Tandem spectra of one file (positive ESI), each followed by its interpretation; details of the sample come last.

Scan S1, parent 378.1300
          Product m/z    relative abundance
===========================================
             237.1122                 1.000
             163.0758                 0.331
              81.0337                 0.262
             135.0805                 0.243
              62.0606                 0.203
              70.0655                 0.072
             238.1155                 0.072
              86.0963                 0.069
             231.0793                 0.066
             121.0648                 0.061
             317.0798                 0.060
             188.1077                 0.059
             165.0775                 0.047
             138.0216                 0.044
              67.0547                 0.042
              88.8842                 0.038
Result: Formula candidates: C17H20N3O7+ 0.87. Top candidate: [M+H]+ of C17H19N3O7. Under C17H20N3O7+: fragment formulas: 237.1122 C13H17O4+, 188.1077 C12H14NO+, 163.0758 C10H11O2+, 135.0805 C9H11O+, 121.0648 C8H9O+, 86.0963 C5H12N+, 81.0337 C5H5O+, 70.0655 C4H8N+, 67.0547 C5H7+, 62.0606 C2H8NO+. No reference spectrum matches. Elutes at 0.5 min.

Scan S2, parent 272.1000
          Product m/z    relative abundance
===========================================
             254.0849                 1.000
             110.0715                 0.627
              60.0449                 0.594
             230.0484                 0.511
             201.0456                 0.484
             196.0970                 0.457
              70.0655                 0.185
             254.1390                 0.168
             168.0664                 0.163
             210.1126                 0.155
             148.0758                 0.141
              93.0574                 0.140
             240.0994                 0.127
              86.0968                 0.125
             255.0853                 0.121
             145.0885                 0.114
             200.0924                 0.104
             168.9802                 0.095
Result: Fragments with one fitting formula: 168.0664 C8H10NO3+, 110.0715 C5H8N3+, 86.0968 C5H12N+, 70.0655 C4H8N+, 60.0449 C2H6NO+. No confident formula. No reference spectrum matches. Elutes at 0.5 min.

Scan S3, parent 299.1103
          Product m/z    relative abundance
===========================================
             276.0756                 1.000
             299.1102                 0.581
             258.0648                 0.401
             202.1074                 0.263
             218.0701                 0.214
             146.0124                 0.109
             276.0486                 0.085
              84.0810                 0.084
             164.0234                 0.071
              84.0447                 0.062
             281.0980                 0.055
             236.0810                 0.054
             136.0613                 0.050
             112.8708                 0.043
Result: Fragments with one fitting formula: 84.0810 C5H10N+, 84.0447 C4H6NO+. No confident formula. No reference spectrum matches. Elutes at 0.5 min.

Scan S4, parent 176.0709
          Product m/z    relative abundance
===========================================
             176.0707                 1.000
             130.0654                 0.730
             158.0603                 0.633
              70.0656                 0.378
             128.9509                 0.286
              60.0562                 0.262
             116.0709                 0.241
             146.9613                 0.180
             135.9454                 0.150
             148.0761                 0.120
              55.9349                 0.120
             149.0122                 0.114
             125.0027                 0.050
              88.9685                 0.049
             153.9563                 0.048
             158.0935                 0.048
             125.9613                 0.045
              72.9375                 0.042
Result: C10H10NO2+; most likely C10H9NO2 as [M+H]+. No structure assigned. Elutes at 0.6 min.

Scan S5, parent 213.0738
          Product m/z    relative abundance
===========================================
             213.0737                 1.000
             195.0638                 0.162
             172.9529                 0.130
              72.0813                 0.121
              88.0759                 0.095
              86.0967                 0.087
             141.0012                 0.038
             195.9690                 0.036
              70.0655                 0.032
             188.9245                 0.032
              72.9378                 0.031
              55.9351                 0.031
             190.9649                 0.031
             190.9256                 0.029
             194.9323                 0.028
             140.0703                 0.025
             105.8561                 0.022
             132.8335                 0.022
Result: Losses from the precursor: H2O to 195.0638. Fragments with one fitting formula: 70.0655 C4H8N+. No confident formula. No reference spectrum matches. Elutes at 0.5 min.

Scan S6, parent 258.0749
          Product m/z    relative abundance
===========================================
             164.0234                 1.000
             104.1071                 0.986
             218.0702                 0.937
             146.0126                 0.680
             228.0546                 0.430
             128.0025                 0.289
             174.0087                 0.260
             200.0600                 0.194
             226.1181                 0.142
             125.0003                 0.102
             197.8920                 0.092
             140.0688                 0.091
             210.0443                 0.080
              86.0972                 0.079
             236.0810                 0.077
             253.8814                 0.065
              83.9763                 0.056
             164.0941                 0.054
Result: Fragments with one fitting formula: 104.1071 C5H14NO+, 86.0972 C5H12N+. No confident formula. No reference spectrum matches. Elutes at 0.6 min.

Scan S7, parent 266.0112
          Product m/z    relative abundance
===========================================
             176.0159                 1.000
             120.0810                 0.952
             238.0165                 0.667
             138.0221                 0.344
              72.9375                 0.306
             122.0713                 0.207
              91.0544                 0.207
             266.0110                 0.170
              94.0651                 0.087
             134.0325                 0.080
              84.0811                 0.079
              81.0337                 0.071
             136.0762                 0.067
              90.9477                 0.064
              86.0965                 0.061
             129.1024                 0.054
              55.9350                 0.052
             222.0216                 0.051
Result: Probably not a sample metabolite as such: iron adduct ion, FeC10H12NO4+. This scan alone may not settle the call. Estimated probability 0.72. Elutes at 0.5 min.

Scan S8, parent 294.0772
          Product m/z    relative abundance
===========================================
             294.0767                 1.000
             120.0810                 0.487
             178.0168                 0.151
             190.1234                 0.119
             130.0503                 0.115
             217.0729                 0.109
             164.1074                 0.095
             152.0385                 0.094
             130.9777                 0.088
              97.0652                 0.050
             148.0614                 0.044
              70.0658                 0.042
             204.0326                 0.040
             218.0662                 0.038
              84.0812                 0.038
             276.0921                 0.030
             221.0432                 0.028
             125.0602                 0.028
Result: Fragments with one fitting formula: 130.0503 C5H8NO3+, 125.0602 C7H9O2+, 97.0652 C6H9O+, 84.0812 C5H10N+, 70.0658 C4H8N+. No confident formula. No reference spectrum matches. Elutes at 0.5 min.

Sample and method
Sample origin: Mus musculus
Instrument: Q Exactive
Study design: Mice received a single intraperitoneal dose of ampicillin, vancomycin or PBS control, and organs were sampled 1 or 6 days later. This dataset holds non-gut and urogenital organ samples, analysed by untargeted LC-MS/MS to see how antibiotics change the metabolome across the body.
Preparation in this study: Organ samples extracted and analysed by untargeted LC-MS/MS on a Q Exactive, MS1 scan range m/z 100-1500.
Sample metadata: sex: female; material: heart
Title: ABX 3D Mouse Plates 22-28
Accession: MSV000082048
